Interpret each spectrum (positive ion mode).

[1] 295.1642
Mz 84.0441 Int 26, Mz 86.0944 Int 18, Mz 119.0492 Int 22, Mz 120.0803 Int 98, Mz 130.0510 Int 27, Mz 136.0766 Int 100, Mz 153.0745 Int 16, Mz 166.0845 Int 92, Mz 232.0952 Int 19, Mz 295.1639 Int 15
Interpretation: The ion is C15H23N2O4+. A better scan would help confirm this. Retention 1.3 min.

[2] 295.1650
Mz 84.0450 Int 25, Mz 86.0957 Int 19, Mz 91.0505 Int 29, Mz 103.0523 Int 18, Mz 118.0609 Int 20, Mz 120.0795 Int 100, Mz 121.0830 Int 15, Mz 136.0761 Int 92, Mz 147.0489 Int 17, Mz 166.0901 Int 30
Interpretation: Tentatively H-Tyr-Leu-OH, CC(C)CC(NC(=O)C(N)Cc1ccc(O)cc1)C(=O)O or a related isomer (C15H22N2O4, [M+H]+). Likely class: Carboxylic acids and derivatives. Estimated probability 0.58. Retention 1.4 min.
Structure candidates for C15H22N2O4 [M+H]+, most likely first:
- 14% H-Tyr-Leu-OH, CC(C)CC(NC(=O)C(N)Cc1ccc(O)cc1)C(=O)O
- 5% H-Tyr-Ile-OH, CCC(C)C(NC(=O)C(N)Cc1ccc(O)cc1)C(=O)O
- 4% H-Leu-Tyr-OH, CC(C)CC(N)C(=O)NC(Cc1ccc(O)cc1)C(=O)O
- 3% CCCCC(NC(=O)C(N)Cc1ccc(O)cc1)C(=O)O
- 74% something else
Peak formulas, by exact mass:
- 84.0450 C4H6NO+
- 86.0957 C5H12N+
- 91.0505 C2H7N2O2+
- 120.0795 C8H10N+
- 136.0761 C8H10NO+

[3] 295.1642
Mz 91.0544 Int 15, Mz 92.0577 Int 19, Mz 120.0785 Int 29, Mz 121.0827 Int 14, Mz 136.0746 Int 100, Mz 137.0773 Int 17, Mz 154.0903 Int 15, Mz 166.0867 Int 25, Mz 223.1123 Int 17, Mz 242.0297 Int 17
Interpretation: Tentatively H-Tyr-Leu-OH, CC(C)CC(NC(=O)C(N)Cc1ccc(O)cc1)C(=O)O or a related isomer (C15H22N2O4, [M+H]+). Estimated probability 0.64. Retention 1.3 min.
Peak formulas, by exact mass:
- 91.0544 C7H7+
- 136.0746 C8H10NO+
- 166.0867 C9H12NO2+

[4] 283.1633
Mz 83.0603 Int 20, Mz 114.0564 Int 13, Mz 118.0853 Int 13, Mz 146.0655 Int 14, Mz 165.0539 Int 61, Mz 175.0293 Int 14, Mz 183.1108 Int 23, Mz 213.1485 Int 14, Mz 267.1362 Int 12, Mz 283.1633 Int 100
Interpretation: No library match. Formula: undetermined. By mass alone: 118.0853 C5H12NO2+, 83.0603 C4H7N2+. Retention 1.0 min.

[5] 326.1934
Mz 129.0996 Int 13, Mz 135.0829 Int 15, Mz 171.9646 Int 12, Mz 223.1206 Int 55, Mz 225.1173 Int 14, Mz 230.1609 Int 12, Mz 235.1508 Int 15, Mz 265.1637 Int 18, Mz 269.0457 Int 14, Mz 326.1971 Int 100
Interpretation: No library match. Formula: undetermined. Retention 1.1 min.

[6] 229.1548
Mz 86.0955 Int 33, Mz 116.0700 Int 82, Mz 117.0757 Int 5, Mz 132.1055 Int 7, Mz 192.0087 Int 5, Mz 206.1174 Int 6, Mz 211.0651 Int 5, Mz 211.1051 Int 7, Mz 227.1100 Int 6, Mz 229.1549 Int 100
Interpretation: Ion C11H21N2O3+, likely [M+H]+ of C11H20N2O3; structure open. Estimated probability 0.89. Retention 1.1 min.
Structure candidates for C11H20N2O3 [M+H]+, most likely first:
- 15% H-Ile-Pro-OH, CCC(C)C(N)C(=O)N1CCCC1C(=O)O
- 6% Leucylproline, CC(C)CC(N)C(=O)N1CCCC1C(=O)O
- 79% something else
Peak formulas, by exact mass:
- 86.0955 C5H12N+
- 116.0700 C5H10NO2+
- 229.1549 precursor

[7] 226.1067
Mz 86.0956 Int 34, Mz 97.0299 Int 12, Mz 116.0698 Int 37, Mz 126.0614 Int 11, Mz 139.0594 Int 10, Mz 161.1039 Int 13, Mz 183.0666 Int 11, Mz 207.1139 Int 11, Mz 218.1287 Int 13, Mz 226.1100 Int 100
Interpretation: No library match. Candidate ion formulas, none certain: C11H16NO4+ 0.27. By mass alone: 116.0698 C5H10NO2+, 86.0956 C5H12N+. Commonly read as 86.0956 (leucine or isoleucine immonium), though other structures fit. Retention 1.0 min.

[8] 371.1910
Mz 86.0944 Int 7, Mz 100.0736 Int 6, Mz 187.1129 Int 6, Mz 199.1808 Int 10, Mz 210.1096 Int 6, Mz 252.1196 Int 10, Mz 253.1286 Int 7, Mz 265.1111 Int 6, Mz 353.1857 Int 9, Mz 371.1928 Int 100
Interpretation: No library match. Formula: undetermined. Retention 1.2 min.

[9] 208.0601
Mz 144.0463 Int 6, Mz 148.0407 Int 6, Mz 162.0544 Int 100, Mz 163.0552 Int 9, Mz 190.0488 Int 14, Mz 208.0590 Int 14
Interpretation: Ion C10H10NO4+, likely [M+H]+ of C10H9NO4; structure open. A better scan would help confirm this. Estimated probability 0.92. Retention 0.7 min.
Peak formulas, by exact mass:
- 162.0544 C9H8NO2+ (loss of CH2O2)
- 190.0488 C10H8NO3+ (loss of H2O)
- 208.0590 precursor

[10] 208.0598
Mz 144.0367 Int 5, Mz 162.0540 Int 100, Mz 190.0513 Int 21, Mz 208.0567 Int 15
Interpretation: Ion C10H10NO4+, likely [M+H]+ of C10H9NO4; structure open. A better scan would help confirm this. Estimated probability 0.92. Retention 1.4 min.
Peak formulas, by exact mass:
- 162.0540 C9H8NO2+ (loss of CH2O2)

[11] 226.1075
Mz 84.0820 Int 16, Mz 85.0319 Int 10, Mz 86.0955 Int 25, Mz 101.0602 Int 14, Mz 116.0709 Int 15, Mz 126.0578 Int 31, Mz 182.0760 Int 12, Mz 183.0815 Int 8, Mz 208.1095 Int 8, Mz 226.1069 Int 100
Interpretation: Ion formula probably C11H16NO4+. This spectrum alone may not be enough to confirm it. Retention 1.0 min.

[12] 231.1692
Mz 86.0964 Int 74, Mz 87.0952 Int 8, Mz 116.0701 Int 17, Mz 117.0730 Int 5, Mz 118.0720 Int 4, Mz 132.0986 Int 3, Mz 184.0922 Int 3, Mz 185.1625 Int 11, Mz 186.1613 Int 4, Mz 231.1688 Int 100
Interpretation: [M+H]+ of C11H22N2O3; probably ValylIsoleucine, CCC(C)C(NC(=O)C(N)C(C)C)C(=O)O or a near isomer. A better scan would help confirm this. Estimated probability 0.72. Retention 0.9 min.
Peak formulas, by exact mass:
- 86.0964 C5H12N+
- 116.0701 C5H10NO2+
- 231.1688 precursor

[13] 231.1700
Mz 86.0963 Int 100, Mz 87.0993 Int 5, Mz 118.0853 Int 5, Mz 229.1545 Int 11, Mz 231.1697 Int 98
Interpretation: Ion C11H23N2O3+, likely [M+H]+ of C11H22N2O3; structure open. Estimated probability 0.97. Retention 0.7 min.
Structure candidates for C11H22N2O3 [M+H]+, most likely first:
- 30% CCCCNCC(=O)NC(C(=O)O)C(C)C
- 12% Leucylvaline, CC(C)CC(N)C(=O)NC(C(=O)O)C(C)C
- 7% H-Ile-Val-OH, CCC(C)C(N)C(=O)NC(C(=O)O)C(C)C
- 4% Valylleucine, CC(C)CC(NC(=O)C(N)C(C)C)C(=O)O
- 47% something else
Peak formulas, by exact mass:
- 86.0963 C5H12N+
- 118.0853 C5H12NO2+
- 231.1697 precursor

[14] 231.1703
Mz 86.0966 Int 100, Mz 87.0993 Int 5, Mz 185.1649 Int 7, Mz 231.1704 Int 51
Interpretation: Tentatively H-Ile-Val-OH, CCC(C)C(N)C(=O)NC(C(=O)O)C(C)C or a related isomer (C11H22N2O3, [M+H]+). Likely class: Carboxylic acids and derivatives. Estimated probability 0.51. Retention 0.7 min.
Structure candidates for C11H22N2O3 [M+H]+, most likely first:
- 51% H-Ile-Val-OH, CCC(C)C(N)C(=O)NC(C(=O)O)C(C)C
- 6% Leucylvaline, CC(C)CC(N)C(=O)NC(C(=O)O)C(C)C
- 43% something else
Peak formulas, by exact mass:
- 86.0966 C5H12N+
- 185.1649 C10H21N2O+ (loss of CH2O2)
- 231.1704 precursor

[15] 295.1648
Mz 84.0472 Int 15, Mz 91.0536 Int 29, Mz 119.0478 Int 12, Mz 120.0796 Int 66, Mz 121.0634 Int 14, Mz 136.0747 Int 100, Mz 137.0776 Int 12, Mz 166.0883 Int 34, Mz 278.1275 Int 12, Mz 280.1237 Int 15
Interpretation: [M+H]+ of C15H22N2O4; probably H-Tyr-Leu-OH, CC(C)CC(NC(=O)C(N)Cc1ccc(O)cc1)C(=O)O or a near isomer. Estimated probability 0.78. Retention 1.4 min.
Structure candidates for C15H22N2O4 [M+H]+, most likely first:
- 14% H-Tyr-Ile-OH, CCC(C)C(NC(=O)C(N)Cc1ccc(O)cc1)C(=O)O
- 13% H-Tyr-Leu-OH, CC(C)CC(NC(=O)C(N)Cc1ccc(O)cc1)C(=O)O
- 73% something else
Peak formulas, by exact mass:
- 91.0536 C7H7+
- 119.0478 C8H7O+
- 120.0796 C8H10N+
- 121.0634 C8H9O+
- 136.0747 C8H10NO+

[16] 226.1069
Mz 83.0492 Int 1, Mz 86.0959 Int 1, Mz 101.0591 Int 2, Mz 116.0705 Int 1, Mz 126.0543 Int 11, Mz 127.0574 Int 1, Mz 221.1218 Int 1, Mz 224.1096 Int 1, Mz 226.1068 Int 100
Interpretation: Ion formula probably C11H16NO4+. Estimated probability 0.53. Retention 0.8 min.
Structure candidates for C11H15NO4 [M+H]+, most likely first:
- 22% 5-(3-hydroxy-2-methyl-4-oxo-1-pyridinyl)pentanoic acid, Cc1c(O)c(=O)ccn1CCCCC(=O)O
- 6% Cc1c(O)c(=O)ccn1C1CCC(CO)O1
- 4% CC1=CN(C2CCC(CO)O2)C(=O)CC1=O
- 68% something else
Peak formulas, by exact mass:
- 83.0492 C5H7O+
- 86.0959 C5H12N+
- 101.0591 C5H9O2+
- 116.0705 C5H10NO2+
- 126.0543 C6H8NO2+
- 226.1068 precursor

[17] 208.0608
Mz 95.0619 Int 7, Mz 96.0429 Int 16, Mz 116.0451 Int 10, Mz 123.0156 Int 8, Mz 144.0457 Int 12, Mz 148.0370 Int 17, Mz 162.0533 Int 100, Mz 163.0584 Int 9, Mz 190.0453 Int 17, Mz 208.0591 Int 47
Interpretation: Ion C10H10NO4+, likely [M+H]+ of C10H9NO4; structure open. A better scan would help confirm this. Estimated probability 0.92. Retention 1.4 min.
Peak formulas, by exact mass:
- 162.0533 C9H8NO2+ (loss of CH2O2)
- 208.0591 precursor

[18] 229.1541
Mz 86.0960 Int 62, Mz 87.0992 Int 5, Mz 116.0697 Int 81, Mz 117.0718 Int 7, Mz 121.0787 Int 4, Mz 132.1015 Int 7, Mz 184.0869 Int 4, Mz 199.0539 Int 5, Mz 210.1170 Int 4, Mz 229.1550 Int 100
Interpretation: Ion C11H21N2O3+, likely [M+H]+ of C11H20N2O3; structure open. Likely class: Carboxylic acids and derivatives. A better scan would help confirm this. Estimated probability 0.78. Retention 1.1 min.
Structure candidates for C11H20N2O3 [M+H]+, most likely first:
- 12% H-Ile-Pro-OH, CCC(C)C(N)C(=O)N1CCCC1C(=O)O
- 7% Leucylproline, CC(C)CC(N)C(=O)N1CCCC1C(=O)O
- 81% something else
Peak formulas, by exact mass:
- 86.0960 C5H12N+
- 116.0697 C5H10NO2+
- 132.1015 C6H14NO2+ (loss of C5H7NO)
- 229.1550 precursor

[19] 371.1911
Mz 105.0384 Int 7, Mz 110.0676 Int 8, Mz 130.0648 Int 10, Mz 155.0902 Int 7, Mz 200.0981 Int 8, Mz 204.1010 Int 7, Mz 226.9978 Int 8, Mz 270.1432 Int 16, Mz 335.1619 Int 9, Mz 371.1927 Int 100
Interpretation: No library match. Formula: undetermined. By mass alone: 130.0648 C9H8N+. Commonly read as 130.0648 (indole methylene), though other structures fit. Retention 0.8 min.

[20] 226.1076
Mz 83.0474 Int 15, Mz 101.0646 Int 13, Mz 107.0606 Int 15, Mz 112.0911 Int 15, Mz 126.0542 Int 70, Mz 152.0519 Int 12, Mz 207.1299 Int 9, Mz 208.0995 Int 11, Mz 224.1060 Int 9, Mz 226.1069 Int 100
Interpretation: Ion formula probably C11H16NO4+. Retention 0.7 min.

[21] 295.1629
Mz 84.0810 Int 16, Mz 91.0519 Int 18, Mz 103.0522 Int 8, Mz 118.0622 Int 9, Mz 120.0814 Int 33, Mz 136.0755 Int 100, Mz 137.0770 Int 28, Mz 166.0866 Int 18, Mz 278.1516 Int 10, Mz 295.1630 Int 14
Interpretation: [M+H]+ of C15H22N2O4; probably H-Tyr-Leu-OH, CC(C)CC(NC(=O)C(N)Cc1ccc(O)cc1)C(=O)O or a near isomer. Estimated probability 0.74. Retention 1.3 min.
Structure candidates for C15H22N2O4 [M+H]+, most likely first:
- 23% H-Tyr-Leu-OH, CC(C)CC(NC(=O)C(N)Cc1ccc(O)cc1)C(=O)O
- 3% H-Tyr-Ile-OH, CCC(C)C(NC(=O)C(N)Cc1ccc(O)cc1)C(=O)O
- 74% something else
Peak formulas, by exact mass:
- 84.0810 C5H10N+
- 120.0814 C8H10N+
- 136.0755 C8H10NO+
- 166.0866 C9H12NO2+
- 295.1630 precursor

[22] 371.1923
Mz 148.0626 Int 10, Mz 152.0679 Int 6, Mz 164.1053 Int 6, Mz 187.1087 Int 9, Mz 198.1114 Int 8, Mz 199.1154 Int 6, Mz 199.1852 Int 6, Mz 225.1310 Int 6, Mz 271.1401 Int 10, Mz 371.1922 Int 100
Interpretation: Ion formula probably C16H27N4O6+. Another ion of the same compound would help confirm this. Estimated probability 0.51. Retention 1.1 min.
Peak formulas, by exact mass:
- 148.0626 C8H8N2O+•
- 187.1087 C11H13N3+•
- 198.1114 C10H16NO3+
- 271.1401 C11H19N4O4+
- 371.1922 precursor

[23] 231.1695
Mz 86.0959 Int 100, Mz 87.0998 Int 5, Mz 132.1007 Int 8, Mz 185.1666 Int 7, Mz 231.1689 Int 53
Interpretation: Ion C11H23N2O3+, likely [M+H]+ of C11H22N2O3; structure open. A better scan would help confirm this. Estimated probability 0.93. Retention 0.7 min.
Structure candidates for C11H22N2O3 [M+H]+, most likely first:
- 30% CCCCNCC(=O)NC(C(=O)O)C(C)C
- 11% Leucylvaline, CC(C)CC(N)C(=O)NC(C(=O)O)C(C)C
- 6% H-Ile-Val-OH, CCC(C)C(N)C(=O)NC(C(=O)O)C(C)C
- 4% Valylleucine, CC(C)CC(NC(=O)C(N)C(C)C)C(=O)O
- 49% something else
Peak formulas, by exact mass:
- 86.0959 C5H12N+
- 132.1007 C6H14NO2+ (loss of C5H9NO)
- 231.1689 precursor

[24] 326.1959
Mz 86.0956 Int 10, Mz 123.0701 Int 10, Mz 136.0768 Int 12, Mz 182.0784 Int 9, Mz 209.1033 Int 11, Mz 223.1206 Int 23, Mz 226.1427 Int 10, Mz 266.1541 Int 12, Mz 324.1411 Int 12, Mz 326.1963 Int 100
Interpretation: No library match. Formula: undetermined. By mass alone: 86.0956 C5H12N+. Commonly read as 86.0956 (leucine or isoleucine immonium), though other structures fit. Retention 1.1 min.

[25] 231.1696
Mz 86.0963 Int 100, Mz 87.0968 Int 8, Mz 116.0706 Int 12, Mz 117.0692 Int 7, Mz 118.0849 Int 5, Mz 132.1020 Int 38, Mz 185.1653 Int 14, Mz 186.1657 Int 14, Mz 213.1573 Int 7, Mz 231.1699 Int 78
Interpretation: Ion C11H23N2O3+, likely [M+H]+ of C11H22N2O3; structure open. Likely class: Carboxylic acids and derivatives. Estimated probability 0.97. Retention 0.8 min.
Structure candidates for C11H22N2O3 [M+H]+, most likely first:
- 30% CCCCNCC(=O)NC(C(=O)O)C(C)C
- 12% Leucylvaline, CC(C)CC(N)C(=O)NC(C(=O)O)C(C)C
- 7% H-Ile-Val-OH, CCC(C)C(N)C(=O)NC(C(=O)O)C(C)C
- 4% Valylleucine, CC(C)CC(NC(=O)C(N)C(C)C)C(=O)O
- 47% something else
Peak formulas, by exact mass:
- 86.0963 C5H12N+
- 116.0706 C5H10NO2+
- 117.0692 C9H9+
- 118.0849 C5H12NO2+
- 132.1020 C6H14NO2+ (loss of C5H9NO)
- 185.1653 C10H21N2O+ (loss of CH2O2)
- 231.1699 precursor

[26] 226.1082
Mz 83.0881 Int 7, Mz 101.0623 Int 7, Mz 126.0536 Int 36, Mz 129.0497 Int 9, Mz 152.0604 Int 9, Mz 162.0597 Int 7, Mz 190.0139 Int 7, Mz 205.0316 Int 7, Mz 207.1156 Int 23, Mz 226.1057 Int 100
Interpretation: Ion formula probably C11H16NO4+. A better scan would help confirm this. Retention 0.7 min.

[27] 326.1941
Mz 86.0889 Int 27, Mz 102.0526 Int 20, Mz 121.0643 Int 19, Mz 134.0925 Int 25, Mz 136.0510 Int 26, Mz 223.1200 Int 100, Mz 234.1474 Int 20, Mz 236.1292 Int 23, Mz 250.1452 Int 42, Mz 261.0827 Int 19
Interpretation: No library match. Formula: undetermined. Retention 1.1 min.

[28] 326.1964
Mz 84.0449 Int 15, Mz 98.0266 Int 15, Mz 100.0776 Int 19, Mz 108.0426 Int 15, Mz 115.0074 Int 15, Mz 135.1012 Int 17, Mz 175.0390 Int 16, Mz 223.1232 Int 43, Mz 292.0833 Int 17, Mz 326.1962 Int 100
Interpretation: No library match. Formula: undetermined. By mass alone: 135.1012 C6H15O3+, 84.0449 C4H6NO+. Commonly read as 84.0449 (glutamate or glutamine fragment), though other structures fit. Retention 1.0 min.

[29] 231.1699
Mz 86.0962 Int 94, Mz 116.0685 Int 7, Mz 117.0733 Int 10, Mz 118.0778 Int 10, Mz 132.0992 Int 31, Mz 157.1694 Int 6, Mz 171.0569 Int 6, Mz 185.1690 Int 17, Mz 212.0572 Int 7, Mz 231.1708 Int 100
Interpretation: Ion C11H23N2O3+, likely [M+H]+ of C11H22N2O3; structure open. Likely class: Carboxylic acids and derivatives. A better scan would help confirm this. Estimated probability 0.93. Retention 0.8 min.
Structure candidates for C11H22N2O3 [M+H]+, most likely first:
- 30% CCCCNCC(=O)NC(C(=O)O)C(C)C
- 11% Leucylvaline, CC(C)CC(N)C(=O)NC(C(=O)O)C(C)C
- 6% H-Ile-Val-OH, CCC(C)C(N)C(=O)NC(C(=O)O)C(C)C
- 4% Valylleucine, CC(C)CC(NC(=O)C(N)C(C)C)C(=O)O
- 49% something else
Peak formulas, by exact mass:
- 86.0962 C5H12N+
- 118.0778 C9H10+•
- 157.1694 C9H21N2+ (loss of C2H2O3)
- 231.1708 precursor

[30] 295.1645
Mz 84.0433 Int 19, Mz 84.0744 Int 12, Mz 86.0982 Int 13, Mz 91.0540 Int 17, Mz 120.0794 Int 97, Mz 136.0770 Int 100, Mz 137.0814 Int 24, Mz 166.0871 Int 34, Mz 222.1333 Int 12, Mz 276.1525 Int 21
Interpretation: The ion is C15H23N2O4+. Retention 1.3 min.

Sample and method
Sample origin: Homo sapiens
MS platform: maXis
Material: feces
Clinical group: healthy
Method: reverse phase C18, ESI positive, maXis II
Extract: methanol-water (1:1)
Data set: twin study
Tags: fecal, NAFLD, twins
